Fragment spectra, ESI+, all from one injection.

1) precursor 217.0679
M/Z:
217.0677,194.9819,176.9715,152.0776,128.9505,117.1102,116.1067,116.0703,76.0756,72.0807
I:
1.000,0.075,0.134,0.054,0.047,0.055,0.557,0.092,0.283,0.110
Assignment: Tentative composition C7H14NaO6+. A better scan would help confirm this. Retention 0.4 min.

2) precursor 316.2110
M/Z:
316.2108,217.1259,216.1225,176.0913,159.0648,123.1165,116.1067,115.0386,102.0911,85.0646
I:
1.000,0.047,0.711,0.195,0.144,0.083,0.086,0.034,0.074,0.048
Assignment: Tentatively COC(=O)CCC(=O)OCCN1C(C)(C)CC(O)CC1(C)C (C16H29NO5, [M+H]+). Confidence 0.64. Retention 0.3 min.
Candidates for C16H29NO5 [M+H]+, with the chance of each: COC(=O)CCC(=O)OCCN1C(C)(C)CC(O)CC1(C)C 64%; C=C(CC(=O)OC)OOCCN1C(C)(C)CC(O)CC1(C)C 6%; COC(=O)CCC(=O)OCCN1C(C)(C)CCC(O)C1(C)C 3%; none of these 27%
Assigned peaks: 85.0646 C5H9O+; 102.0911 C5H12NO+; 115.0386 C5H7O3+; 116.1067 C6H14NO+; 123.1165 C9H15+; 159.0648 C7H11O4+; 176.0913 C7H14NO4+; 216.1225 C10H18NO4+; 316.2108 C16H30NO5+ precursor

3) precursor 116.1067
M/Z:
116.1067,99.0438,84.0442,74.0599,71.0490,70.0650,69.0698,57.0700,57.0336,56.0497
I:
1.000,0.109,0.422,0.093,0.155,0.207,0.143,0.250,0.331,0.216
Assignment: Ion formula C6H14NO+; adduct and structure open. Confidence 1.00. Retention 0.5 min.
Assigned peaks: 56.0497 C3H6N+; 57.0336 C3H5O+; 57.0700 C4H9+; 69.0698 C5H9+; 70.0650 C4H8N+; 71.0490 C4H7O+; 74.0599 C3H8NO+; 116.1067 C6H14NO+ precursor

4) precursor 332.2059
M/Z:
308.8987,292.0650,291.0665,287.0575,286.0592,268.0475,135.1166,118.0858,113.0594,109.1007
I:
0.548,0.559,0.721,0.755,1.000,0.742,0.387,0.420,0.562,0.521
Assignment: Tentative composition C16H30NO6+. A better scan would help confirm this. Retention 0.5 min.

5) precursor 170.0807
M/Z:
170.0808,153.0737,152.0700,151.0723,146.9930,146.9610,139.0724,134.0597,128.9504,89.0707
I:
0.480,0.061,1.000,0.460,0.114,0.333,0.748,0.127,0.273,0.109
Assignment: Likely formula C8H11NO3 ([M+H]+, ion C8H12NO3+). Some main peaks are unassigned, so the spectrum may be mixed. Retention 0.4 min.

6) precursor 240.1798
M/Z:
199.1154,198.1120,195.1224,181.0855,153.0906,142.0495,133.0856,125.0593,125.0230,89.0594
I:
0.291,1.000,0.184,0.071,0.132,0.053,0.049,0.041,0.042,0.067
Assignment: Tentative composition C10H26NO5+. A better scan would help confirm this. Some main peaks are unassigned, so the spectrum may be mixed. Retention 0.5 min.

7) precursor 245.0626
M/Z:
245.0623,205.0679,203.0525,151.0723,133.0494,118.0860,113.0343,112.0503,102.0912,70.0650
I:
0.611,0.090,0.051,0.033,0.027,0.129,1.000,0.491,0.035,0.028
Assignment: Ion formula C8H14NaO7+; adduct and structure open. This ion alone may not settle the call. Some main peaks are unassigned, so the spectrum may be mixed. Retention 0.3 min.

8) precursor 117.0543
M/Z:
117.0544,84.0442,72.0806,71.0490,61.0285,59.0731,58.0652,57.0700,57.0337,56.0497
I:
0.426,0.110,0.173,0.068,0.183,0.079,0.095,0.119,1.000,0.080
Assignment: Likely formula C5H8O3 ([M+H]+, ion C5H9O3+). Confidence 0.84. Retention 0.4 min.
Assigned peaks: 57.0337 C3H5O+; 61.0285 C2H5O2+; 71.0490 C4H7O+; 117.0544 C5H9O3+ precursor

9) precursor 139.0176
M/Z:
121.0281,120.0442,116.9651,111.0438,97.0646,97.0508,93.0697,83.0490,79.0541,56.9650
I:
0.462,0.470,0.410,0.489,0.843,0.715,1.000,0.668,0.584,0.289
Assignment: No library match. Formula: undetermined. Retention 0.5 min.

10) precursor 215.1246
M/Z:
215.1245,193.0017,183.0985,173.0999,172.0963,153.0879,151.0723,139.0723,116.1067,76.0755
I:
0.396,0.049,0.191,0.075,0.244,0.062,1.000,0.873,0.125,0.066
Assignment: Tentatively 2-N,4-N-bis(methoxymethyl)-1,3,5-triazine-2,4,6-triamine, COCNc1nc(N)nc(NCOC)n1 (C7H14N6O2, [M+H]+). Likely class: Triazines. Confidence 0.67. Retention 0.4 min.
Candidates for C7H14N6O2 [M+H]+, with the chance of each: 2-N,4-N-bis(methoxymethyl)-1,3,5-triazine-2,4,6-triamine, COCNc1nc(N)nc(NCOC)n1 67%; 2-N,2-N-bis(methoxymethyl)-1,3,5-triazine-2,4,6-triamine, COCN(COC)c1nc(N)nc(N)n1 10%; none of these 23%
Assigned peaks: 76.0755 C3H10NO+; 183.0985 C6H11N6O+; 215.1245 C7H15N6O2+ precursor

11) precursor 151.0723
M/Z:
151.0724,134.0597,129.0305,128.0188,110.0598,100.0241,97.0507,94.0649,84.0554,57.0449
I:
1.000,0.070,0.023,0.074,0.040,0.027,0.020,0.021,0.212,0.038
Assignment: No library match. Formula: undetermined. Fragments with one fitting formula: 110.0598 C6H8NO+, 97.0507 C3H5N4+, 94.0649 C6H8N+, 84.0554 C3H6N3+, 57.0449 C2H5N2+. Retention 0.3 min.

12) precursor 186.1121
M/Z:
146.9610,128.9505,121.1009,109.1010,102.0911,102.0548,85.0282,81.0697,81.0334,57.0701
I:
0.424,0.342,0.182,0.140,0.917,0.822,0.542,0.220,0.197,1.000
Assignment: Likely formula C9H15NO3 ([M+H]+, ion C9H16NO3+). Confidence 0.80. Retention 0.3 min.
Candidates for C9H15NO3 [M+H]+, with the chance of each: CC(=O)CC(=O)NC(=O)CC(C)C (in silico) 7%; 2-methyl-N-(3-oxobutanoyl)butanamide, CCC(C)C(=O)NC(=O)CC(C)=O 6%; N-(3-oxobutanoyl)pentanamide, CCCCC(=O)NC(=O)CC(C)=O 4%; none of these 83%
Assigned peaks: 57.0701 C4H9+; 81.0334 C5H5O+; 81.0697 C6H9+; 85.0282 C4H5O2+; 102.0548 C4H8NO2+; 102.0911 C5H12NO+; 109.1010 C8H13+

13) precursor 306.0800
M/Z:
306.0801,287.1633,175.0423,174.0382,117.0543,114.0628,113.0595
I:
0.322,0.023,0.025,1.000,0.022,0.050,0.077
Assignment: Likely Guanosine, Nc1nc2c(ncn2C2OC(CO)C(O)C2O)c(=O)[nH]1 or a close isomer (C10H13N5O5, [M+Na]+). Likely class: Purine nucleosides. Confidence 0.76. Retention 0.4 min.
Candidates for C10H13N5O5 [M+Na]+, with the chance of each: Guanosine, Nc1nc2c(ncn2C2OC(CO)C(O)C2O)c(=O)[nH]1 38%; none of these 62%
Assigned peaks: 113.0595 C6H9O2+; 174.0382 C5H5N5NaO+; 306.0801 C10H13N5NaO5+ precursor

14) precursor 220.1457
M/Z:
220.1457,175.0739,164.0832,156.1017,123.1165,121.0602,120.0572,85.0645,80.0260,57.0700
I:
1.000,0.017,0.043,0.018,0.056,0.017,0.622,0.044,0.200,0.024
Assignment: Likely formula C11H22ClNO ([M+H]+, ion C11H23ClNO+). Likely class: Piperidines. Confidence 0.79. Retention 0.5 min.
Candidates for C11H22ClNO [M+H]+, with the chance of each: CC1(C)CC(O)CC(C)(C)N1CCCl (in silico) 18%; none of these 82%
Assigned peaks: 80.0260 C2H7ClN+; 85.0645 C5H9O+; 120.0572 C5H11ClN+; 123.1165 C9H15+; 164.0832 C7H15ClNO+; 220.1457 C11H23ClNO+ precursor

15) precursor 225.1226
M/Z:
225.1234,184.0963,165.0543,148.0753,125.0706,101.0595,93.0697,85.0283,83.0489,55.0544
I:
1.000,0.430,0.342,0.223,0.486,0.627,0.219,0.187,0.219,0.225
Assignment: Tentative composition C11H17N2O3+. Confidence 0.86. Retention 0.4 min.
Assigned peaks: 55.0544 C4H7+; 83.0489 C5H7O+; 85.0283 C4H5O2+; 93.0697 C7H9+; 101.0595 C5H9O2+; 125.0706 C6H9N2O+; 148.0753 C9H10NO+; 165.0543 C9H9O3+; 184.0963 C9H14NO3+; 225.1234 C11H17N2O3+ precursor

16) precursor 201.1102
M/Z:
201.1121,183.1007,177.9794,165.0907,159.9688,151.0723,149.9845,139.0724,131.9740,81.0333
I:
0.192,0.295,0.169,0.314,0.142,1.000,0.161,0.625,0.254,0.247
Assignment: Likely formula C10H16O4 ([M+H]+, ion C10H17O4+). Some main peaks are unassigned, so the spectrum may be mixed. Retention 0.5 min.

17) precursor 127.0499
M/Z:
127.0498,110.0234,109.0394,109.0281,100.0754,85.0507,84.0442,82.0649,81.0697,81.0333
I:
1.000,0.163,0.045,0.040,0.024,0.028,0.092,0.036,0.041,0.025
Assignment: Likely Thymine, Cc1cnc(O)nc1O (C5H6N2O2, [M+H]+). Likely class: Diazines. Confidence 0.84. Retention 0.5 min.
Candidates for C5H6N2O2 [M+H]+, with the chance of each: Thymine, Cc1cnc(O)nc1O 84%; none of these 16%
Assigned peaks: 84.0442 C4H6NO+; 109.0394 C5H5N2O+; 110.0234 C5H4NO2+; 127.0498 C5H7N2O2+ precursor

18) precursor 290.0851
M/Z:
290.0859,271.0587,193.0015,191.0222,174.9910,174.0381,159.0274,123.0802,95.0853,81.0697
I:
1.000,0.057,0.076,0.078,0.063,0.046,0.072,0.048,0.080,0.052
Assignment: Reads as metal adduct ion. Confidence 0.56. Retention 0.4 min.

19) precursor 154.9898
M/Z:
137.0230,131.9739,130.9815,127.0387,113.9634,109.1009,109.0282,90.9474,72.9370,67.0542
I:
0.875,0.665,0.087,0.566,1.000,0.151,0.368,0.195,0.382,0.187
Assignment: Probably not a sample metabolite as such: iron adduct ion, FeC4H7N2O+. Confidence 0.93. Retention 0.4 min.

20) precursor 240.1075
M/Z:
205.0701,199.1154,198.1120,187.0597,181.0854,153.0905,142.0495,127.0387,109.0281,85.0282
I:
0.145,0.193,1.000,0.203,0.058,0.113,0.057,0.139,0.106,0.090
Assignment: Likely formula C8H14O7 ([M+NH4]+, ion C8H18NO7+). Some main peaks are unassigned, so the spectrum may be mixed. Retention 0.4 min.

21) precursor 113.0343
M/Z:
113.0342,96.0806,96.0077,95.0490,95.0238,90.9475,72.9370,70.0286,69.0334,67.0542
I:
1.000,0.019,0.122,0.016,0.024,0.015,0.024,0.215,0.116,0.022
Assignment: Likely Uracil, O=c1cc[nH]c(=O)[nH]1 (C4H4N2O2, [M+H]+). Likely class: Diazines. Confidence 0.78. Retention 0.3 min.
Candidates for C4H4N2O2 [M+H]+, with the chance of each: Uracil, O=c1cc[nH]c(=O)[nH]1 78%; none of these 22%
Assigned peaks: 70.0286 C3H4NO+; 95.0238 C4H3N2O+; 96.0077 C4H2NO2+; 113.0342 C4H5N2O2+ precursor

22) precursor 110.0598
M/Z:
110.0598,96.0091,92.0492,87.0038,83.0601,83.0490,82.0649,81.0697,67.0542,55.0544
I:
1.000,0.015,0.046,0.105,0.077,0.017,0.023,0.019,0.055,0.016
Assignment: Ion formula C6H8NO+; adduct and structure open. Retention 0.3 min.

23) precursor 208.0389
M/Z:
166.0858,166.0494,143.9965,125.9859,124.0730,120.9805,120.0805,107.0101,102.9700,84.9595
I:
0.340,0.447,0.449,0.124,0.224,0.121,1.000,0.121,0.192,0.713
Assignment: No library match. Formula: undetermined. Retention 0.5 min.

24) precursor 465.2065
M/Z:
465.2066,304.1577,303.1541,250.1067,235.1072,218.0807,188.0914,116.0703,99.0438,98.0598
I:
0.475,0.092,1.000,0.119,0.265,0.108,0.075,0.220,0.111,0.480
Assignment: Tentatively COC1=C(NC(CCC(N)=O)COC2OC(CO)C(O)C(O)C2O)CC(O)(CO)CC1=O or a related isomer (C19H32N2O11, [M+H]+). Confidence 0.52. Retention 0.3 min.
Candidates for C19H32N2O11 [M+H]+, with the chance of each: COC1=C(NC(CCC(N)=O)COC2OC(CO)C(O)C(O)C2O)CC(O)(CO)CC1=O 26%; COC1=C(NC(CCC(N)=O)COC2C(CO)OC(O)C(O)C2O)CC(O)(CO)CC1=O 13%; none of these 61%
Assigned peaks: 98.0598 C5H8NO+; 99.0438 C5H7O2+; 116.0703 C5H10NO2+; 188.0914 C8H14NO4+; 218.0807 C12H12NO3+; 235.1072 C12H15N2O3+; 250.1067 C13H16NO4+; 303.1541 C13H23N2O6+; 465.2066 C19H33N2O11+ precursor

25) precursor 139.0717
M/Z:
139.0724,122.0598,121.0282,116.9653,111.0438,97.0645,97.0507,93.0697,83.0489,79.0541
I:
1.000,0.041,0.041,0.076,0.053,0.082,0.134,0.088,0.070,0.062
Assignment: Ion formula C4H7N6+; adduct and structure open. A better scan would help confirm this. Retention 0.5 min.

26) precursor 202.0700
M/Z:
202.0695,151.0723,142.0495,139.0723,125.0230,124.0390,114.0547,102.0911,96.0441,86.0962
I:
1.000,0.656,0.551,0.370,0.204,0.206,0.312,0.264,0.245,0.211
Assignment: Tentative composition C8H12NO5+. Confidence 0.79. Retention 0.4 min.
Candidates for C8H13NO6 [M+H-H2O]+, with the chance of each: CC(=O)NC1C(=O)OC(CO)C(O)C1O 18%; none of these 82%
Assigned peaks: 86.0962 C5H12N+; 96.0441 C5H6NO+; 102.0911 C5H12NO+; 114.0547 C5H8NO2+; 124.0390 C6H6NO2+; 125.0230 C6H5O3+; 142.0495 C6H8NO3+; 202.0695 C8H12NO5+ precursor

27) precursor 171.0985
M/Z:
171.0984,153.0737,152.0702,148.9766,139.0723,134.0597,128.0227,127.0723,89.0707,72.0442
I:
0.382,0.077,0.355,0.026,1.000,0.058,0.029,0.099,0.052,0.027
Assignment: Likely 2-N-(methoxymethyl)-1,3,5-triazine-2,4,6-triamine, COCNc1nc(N)nc(N)n1 (C5H10N6O, [M+H]+). Likely class: Triazines. Confidence 0.73. Retention 0.3 min.
Candidates for C5H10N6O [M+H]+, with the chance of each: 2-N-(methoxymethyl)-1,3,5-triazine-2,4,6-triamine, COCNc1nc(N)nc(N)n1 73%; none of these 27%
Assigned peaks: 89.0707 C3H9N2O+; 171.0984 C5H11N6O+ precursor

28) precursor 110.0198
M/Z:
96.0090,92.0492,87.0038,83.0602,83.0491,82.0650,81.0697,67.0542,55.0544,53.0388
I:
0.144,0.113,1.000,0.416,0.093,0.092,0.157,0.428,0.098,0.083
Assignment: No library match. Formula: undetermined. Retention 0.4 min.

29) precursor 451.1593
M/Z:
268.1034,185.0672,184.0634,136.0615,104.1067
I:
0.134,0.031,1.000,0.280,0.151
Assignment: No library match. Formula: undetermined. Fragments with one fitting formula: 136.0615 C5H6N5+, 104.1067 C5H14NO+. Retention 0.3 min.

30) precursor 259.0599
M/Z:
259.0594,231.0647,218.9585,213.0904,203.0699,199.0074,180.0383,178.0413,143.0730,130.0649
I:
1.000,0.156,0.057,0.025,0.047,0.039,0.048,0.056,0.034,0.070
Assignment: Ion formula C14H11O5+; adduct and structure open. A better scan would help confirm this. Retention 0.3 min.

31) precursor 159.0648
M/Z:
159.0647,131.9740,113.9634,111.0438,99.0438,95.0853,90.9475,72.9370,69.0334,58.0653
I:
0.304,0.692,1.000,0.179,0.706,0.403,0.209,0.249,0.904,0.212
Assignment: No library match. Formula: undetermined. Neutral losses: C2H4O2 to 99.0438. Fragments with one fitting formula: 111.0438 C6H7O2+, 99.0438 C5H7O2+, 69.0334 C4H5O+. Retention 0.4 min.

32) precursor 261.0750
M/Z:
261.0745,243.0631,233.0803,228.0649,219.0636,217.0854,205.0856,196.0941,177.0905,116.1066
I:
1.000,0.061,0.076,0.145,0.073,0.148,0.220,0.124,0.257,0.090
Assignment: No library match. Formula: undetermined. Neutral losses: CO to 233.0803, C2H2O to 219.0636, CO2 to 217.0854. Fragments with one fitting formula: 116.1066 C6H14NO+. Retention 0.5 min.

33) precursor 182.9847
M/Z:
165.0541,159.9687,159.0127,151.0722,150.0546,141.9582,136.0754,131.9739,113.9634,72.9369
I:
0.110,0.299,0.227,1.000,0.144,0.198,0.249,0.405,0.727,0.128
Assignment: Probably not a sample metabolite as such: iron adduct ion, FeC5H7N2O2+. Confidence 0.52. Retention 0.4 min.

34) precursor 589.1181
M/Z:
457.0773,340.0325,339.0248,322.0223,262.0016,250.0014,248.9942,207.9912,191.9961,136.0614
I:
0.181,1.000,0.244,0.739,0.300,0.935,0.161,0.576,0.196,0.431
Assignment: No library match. Formula: undetermined. Neutral losses: C5H8O4 to 457.0773. Fragments with one fitting formula: 136.0614 C5H6N5+. Retention 0.4 min.

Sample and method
Species: Alternaria
Acquired on: Q Exactive
Sample: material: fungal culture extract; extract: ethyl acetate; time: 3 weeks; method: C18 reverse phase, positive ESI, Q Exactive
Study: Chemical and Genetic Fungal Diversity
